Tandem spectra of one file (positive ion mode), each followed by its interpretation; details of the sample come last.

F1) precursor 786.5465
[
786.546 100% "C44H78NNaO7P+ (precursor)"
505.339 3%
337.114 2%
117.092 2% "C6H13O2+"
447.300 2%
563.375 2%
175.135 2%
108.087 2%
737.508 2%
621.415 2%
]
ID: Tentatively the lipid PC O-36:6 (C44H78NO7P, [M+Na]+). Another ion of the same compound would help confirm this. Estimated probability 0.62. It comes off at 9.5 min.

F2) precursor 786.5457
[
786.547 100% "C44H78NNaO7P+ (precursor)"
175.133 2% "C9H19O3+"
505.343 2%
337.109 1%
447.301 1%
389.255 1%
117.092 1% "C6H13O2+"
108.086 1%
157.125 1%
157.102 1% "C12H13+"
]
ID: Likely the lipid PC O-36:6 (C44H78NO7P, [M+Na]+). Another ion of the same compound would help confirm this. Estimated probability 0.71. It comes off at 9.6 min.

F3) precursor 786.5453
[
786.546 100% "C44H78NNaO7P+ (precursor)"
621.422 2%
447.294 2%
505.338 2%
563.381 1%
175.134 1% "C9H19O3+"
737.503 1%
389.252 1%
679.464 1%
233.178 1%
]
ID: Likely the lipid PC O-36:6 (C44H78NO7P, [M+Na]+). Another ion of the same compound would help confirm this. Estimated probability 0.72. It comes off at 9.6 min.

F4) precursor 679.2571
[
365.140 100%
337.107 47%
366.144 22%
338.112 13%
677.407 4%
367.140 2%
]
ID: Ranked ion formulas (unconfirmed): C33H43O15+ (score 0.25, explains 93%); C40H39O10+ (score 0.10, explains 93%). It comes off at 9.7 min.

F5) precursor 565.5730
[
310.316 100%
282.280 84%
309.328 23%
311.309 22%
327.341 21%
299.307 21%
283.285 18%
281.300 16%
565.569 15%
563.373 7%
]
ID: The ion is C36H73N2O2+. A better scan would help confirm this. It comes off at 9.7 min.

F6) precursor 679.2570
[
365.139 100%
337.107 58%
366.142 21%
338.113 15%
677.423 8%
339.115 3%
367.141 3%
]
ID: Ranked ion formulas (unconfirmed): C33H43O15+ (score 0.25, explains 91%). It comes off at 10.2 min.

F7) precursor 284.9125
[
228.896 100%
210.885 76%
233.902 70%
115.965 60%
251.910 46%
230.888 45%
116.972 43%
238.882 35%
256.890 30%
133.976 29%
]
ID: Likely inorganic or metal-containing ion. Estimated probability 0.80. It comes off at 10.3 min.

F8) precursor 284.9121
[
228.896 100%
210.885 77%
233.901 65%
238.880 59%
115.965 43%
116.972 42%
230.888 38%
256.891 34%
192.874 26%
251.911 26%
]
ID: Likely inorganic or metal-containing ion. Estimated probability 0.80. It comes off at 10.8 min.

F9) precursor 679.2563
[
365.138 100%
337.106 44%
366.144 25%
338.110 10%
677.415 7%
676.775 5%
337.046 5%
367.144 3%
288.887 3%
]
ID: Ranked ion formulas (unconfirmed): C33H43O15+ (score 0.27, explains 81%); C40H39O10+ (score 0.11, explains 81%); C31H44NaO15+ (score 0.09, explains 81%). It comes off at 11.0 min.

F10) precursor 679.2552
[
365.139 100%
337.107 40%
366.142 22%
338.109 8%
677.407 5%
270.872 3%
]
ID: Ranked ion formulas (unconfirmed): C40H39O10+ (score 0.18, explains 86%). It comes off at 11.1 min.

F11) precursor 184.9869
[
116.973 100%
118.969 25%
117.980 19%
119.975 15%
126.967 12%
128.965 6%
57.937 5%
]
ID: Likely inorganic or metal-containing ion. Estimated probability 0.80. It comes off at 11.3 min.

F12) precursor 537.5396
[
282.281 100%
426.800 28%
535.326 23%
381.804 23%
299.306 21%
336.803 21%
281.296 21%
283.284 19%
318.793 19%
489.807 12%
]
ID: [M+H]+ of C34H68N2O2; a weak lead is N-[2-(hexadecanoylamino)ethyl]hexadecanamide, CCCCCCCCCCCCCCCC(=O)NCCNC(=O)CCCCCCCCCCCCCCC or something close to it. It comes off at 11.3 min.

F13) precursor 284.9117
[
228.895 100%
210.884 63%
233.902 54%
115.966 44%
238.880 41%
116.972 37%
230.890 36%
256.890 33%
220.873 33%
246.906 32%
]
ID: Likely inorganic or metal-containing ion. Estimated probability 0.80. It comes off at 11.4 min.

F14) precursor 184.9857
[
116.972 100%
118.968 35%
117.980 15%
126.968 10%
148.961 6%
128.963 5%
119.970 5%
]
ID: Likely inorganic or metal-containing ion. Estimated probability 0.80. It comes off at 11.6 min.

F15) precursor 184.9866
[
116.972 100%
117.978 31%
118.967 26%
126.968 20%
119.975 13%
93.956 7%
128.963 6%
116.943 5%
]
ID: Likely inorganic or metal-containing ion. Estimated probability 0.80. It comes off at 11.6 min.

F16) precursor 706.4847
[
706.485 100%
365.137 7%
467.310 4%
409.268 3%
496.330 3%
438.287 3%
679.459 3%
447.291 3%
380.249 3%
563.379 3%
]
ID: Ranked ion formulas (unconfirmed): C40H69NO7P+ (score 0.21, explains 87%). It comes off at 11.8 min.

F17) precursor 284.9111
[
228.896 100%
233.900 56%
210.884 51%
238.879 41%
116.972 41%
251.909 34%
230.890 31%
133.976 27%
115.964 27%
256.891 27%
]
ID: Likely inorganic or metal-containing ion. Estimated probability 0.80. It comes off at 11.9 min.

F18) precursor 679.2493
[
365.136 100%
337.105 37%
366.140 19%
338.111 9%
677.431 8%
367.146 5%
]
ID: Ranked ion formulas (unconfirmed): C29H43O18+ (score 0.13, explains 90%). It comes off at 12.0 min.

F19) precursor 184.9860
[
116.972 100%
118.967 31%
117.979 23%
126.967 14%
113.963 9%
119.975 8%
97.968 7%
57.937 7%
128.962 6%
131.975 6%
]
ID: Likely inorganic or metal-containing ion. Estimated probability 0.80. It comes off at 12.2 min.

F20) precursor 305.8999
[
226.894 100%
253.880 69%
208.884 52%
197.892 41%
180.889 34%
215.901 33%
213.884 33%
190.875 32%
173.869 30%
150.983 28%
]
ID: Likely inorganic or metal-containing ion. Estimated probability 0.80. It comes off at 12.4 min.

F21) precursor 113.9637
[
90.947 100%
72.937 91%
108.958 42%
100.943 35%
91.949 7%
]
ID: Likely inorganic or metal-containing ion. Estimated probability 0.80. It comes off at 12.4 min.

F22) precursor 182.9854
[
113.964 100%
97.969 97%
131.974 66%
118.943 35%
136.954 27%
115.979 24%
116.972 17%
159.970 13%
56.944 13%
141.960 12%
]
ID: Likely inorganic or metal-containing ion. Estimated probability 0.80. It comes off at 12.4 min.

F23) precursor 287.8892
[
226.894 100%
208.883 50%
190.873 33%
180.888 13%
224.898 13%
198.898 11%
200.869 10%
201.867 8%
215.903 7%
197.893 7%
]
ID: Likely inorganic or metal-containing ion. Estimated probability 0.80. It comes off at 12.5 min.

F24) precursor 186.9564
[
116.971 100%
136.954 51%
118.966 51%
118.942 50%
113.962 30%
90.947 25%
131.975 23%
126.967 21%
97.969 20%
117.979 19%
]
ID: Likely inorganic or metal-containing ion. Estimated probability 0.80. It comes off at 12.5 min.

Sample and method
Organism: Homo sapiens
MS platform: maXis
Preparation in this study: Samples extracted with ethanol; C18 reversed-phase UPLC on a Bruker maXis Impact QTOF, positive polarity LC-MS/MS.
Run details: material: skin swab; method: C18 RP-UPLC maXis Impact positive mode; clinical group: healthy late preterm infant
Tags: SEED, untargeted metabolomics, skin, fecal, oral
